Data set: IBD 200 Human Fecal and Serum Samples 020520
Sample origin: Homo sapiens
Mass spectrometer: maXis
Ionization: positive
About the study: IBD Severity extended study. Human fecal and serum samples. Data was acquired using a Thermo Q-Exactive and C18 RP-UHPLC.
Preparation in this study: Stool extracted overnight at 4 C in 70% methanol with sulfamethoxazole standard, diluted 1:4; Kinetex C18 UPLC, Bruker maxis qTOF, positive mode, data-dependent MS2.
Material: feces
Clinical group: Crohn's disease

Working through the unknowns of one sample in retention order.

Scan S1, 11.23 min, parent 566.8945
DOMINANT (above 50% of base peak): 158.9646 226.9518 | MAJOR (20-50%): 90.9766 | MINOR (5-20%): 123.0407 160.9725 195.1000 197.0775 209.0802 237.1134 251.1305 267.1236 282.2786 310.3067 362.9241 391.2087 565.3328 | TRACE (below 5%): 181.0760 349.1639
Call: Likely inorganic or metal-containing ion. (p = 0.80)

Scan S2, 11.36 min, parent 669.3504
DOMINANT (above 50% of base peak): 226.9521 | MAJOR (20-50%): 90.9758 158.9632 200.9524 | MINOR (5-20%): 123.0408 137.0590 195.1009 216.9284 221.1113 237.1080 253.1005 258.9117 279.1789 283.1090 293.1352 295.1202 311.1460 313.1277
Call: Tentative composition C30H49N6O11+. The call may need more than this one scan. Much of the strong signal is not assigned to this ion.

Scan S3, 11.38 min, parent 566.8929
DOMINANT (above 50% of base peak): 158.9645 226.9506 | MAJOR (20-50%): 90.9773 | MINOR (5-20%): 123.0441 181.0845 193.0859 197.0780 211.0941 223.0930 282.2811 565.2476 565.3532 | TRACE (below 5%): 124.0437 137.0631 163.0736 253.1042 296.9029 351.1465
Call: Likely inorganic or metal-containing ion. (p = 0.80)

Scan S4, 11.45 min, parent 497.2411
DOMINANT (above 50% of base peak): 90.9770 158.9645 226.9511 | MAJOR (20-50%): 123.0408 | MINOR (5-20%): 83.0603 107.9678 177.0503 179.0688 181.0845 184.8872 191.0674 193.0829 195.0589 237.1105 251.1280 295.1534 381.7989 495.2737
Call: Low-mass fragments fit 83.0603 C4H7N2+. Formula: undetermined. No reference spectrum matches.

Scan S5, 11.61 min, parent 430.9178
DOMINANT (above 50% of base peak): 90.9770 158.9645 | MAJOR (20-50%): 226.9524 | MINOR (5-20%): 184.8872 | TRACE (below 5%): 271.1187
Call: Likely salt cluster ion: C6H6O12Na7+. (p = 0.84)

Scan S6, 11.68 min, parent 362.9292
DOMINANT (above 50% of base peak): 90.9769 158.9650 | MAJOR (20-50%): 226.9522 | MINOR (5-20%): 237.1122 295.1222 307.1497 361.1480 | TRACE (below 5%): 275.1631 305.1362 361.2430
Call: Likely inorganic or metal-containing ion. (p = 0.80)

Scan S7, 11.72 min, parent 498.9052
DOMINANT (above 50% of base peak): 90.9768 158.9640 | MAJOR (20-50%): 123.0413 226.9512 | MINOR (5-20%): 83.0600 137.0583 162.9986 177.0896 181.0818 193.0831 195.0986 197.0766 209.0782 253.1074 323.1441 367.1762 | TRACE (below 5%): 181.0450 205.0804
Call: Likely salt cluster ion: C7H7O14Na8+. (p = 0.64)

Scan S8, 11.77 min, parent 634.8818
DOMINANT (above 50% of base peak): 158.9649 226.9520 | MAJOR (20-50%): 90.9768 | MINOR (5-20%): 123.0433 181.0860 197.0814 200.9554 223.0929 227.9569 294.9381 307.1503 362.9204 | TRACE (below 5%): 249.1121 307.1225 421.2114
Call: Likely inorganic or metal-containing ion. (p = 0.80)

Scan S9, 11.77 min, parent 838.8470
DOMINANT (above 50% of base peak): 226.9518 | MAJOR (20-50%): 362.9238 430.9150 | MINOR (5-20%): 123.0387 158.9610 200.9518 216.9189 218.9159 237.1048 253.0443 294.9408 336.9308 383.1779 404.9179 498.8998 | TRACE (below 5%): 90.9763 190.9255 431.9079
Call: Likely salt cluster ion: C12H12O24Na13+. (p = 0.71)

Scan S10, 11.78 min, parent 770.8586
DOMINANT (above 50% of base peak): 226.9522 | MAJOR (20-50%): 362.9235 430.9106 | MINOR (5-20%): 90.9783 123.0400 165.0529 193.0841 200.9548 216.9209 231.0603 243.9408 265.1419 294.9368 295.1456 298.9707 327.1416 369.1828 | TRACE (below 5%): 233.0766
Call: Likely salt cluster ion: C11H7O18F6Na10+. This scan alone may not settle the call. (p = 0.88)

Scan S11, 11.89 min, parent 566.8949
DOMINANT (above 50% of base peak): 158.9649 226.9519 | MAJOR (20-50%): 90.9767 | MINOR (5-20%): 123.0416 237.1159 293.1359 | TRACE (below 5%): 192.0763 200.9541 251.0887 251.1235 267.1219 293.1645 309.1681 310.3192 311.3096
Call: Likely inorganic or metal-containing ion. (p = 0.80)

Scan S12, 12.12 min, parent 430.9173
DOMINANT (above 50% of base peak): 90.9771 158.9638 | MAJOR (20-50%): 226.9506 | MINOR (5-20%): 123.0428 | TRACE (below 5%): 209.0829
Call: Likely salt cluster ion: C6H6O12Na7+. (p = 0.84)

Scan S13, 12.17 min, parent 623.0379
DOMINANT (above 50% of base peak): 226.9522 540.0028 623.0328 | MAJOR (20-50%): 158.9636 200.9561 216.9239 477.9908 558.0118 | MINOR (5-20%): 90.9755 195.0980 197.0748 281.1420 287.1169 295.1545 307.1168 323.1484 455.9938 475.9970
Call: Likely inorganic or metal-containing ion. This scan alone may not settle the call. (p = 0.78)

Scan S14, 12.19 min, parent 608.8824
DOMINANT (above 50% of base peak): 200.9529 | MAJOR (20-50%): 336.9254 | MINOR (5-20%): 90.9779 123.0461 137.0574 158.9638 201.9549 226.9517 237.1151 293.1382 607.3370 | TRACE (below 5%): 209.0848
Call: Likely inorganic or metal-containing ion. (p = 0.80)

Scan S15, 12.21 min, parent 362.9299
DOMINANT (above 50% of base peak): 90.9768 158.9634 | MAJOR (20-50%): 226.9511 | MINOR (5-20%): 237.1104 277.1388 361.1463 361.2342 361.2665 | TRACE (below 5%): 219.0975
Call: Likely inorganic or metal-containing ion. (p = 0.80)

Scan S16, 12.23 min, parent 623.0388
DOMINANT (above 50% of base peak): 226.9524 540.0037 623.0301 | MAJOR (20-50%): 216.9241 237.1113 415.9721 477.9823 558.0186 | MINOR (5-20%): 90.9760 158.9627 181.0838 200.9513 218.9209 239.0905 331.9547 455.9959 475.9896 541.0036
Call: Likely inorganic or metal-containing ion. This scan alone may not settle the call. (p = 0.77)

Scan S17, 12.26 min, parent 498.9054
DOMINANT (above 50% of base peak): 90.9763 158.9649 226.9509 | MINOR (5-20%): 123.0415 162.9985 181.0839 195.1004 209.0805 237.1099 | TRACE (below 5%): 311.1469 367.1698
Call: Likely inorganic or metal-containing ion. (p = 0.80)

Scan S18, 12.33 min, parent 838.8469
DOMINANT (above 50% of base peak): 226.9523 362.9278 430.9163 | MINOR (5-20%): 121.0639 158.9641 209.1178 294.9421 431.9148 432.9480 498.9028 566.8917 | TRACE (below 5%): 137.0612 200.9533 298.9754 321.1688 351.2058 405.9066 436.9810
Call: Likely salt cluster ion: C12H8O20F6Na11+. (p = 0.89)

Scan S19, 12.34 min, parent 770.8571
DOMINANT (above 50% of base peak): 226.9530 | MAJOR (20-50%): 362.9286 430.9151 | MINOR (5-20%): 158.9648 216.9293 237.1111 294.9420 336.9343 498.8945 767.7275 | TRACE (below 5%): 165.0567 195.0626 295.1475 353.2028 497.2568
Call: Likely salt cluster ion: C11H7O18F6Na10+. (p = 0.90)

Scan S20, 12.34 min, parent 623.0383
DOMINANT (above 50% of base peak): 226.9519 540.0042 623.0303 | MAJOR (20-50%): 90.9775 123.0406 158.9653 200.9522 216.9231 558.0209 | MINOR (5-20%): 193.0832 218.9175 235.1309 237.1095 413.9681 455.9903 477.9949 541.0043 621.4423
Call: Likely inorganic or metal-containing ion. This scan alone may not settle the call. (p = 0.76)

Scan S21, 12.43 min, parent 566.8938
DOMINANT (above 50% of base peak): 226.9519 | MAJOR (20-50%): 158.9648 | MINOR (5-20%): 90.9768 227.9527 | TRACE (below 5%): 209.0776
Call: Likely inorganic or metal-containing ion. (p = 0.80)

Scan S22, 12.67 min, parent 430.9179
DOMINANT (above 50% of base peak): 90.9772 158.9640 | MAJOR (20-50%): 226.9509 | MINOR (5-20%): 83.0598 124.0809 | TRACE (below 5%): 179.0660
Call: Likely salt cluster ion: C6H6O12Na7+. (p = 0.84)

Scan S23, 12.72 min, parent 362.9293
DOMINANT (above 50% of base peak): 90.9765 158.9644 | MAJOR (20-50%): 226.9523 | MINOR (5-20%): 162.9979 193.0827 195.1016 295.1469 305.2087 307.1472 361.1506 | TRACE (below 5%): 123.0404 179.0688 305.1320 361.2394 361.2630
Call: Likely inorganic or metal-containing ion. (p = 0.80)

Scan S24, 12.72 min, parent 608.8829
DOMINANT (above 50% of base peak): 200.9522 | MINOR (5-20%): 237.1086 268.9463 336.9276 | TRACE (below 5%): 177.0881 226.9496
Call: Likely inorganic or metal-containing ion. (p = 0.80)

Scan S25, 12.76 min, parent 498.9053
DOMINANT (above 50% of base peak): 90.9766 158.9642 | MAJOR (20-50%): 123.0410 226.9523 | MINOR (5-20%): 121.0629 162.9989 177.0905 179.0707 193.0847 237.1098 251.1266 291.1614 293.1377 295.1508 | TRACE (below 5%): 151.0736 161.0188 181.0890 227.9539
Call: Likely salt cluster ion: C7H7O14Na8+. (p = 0.64)
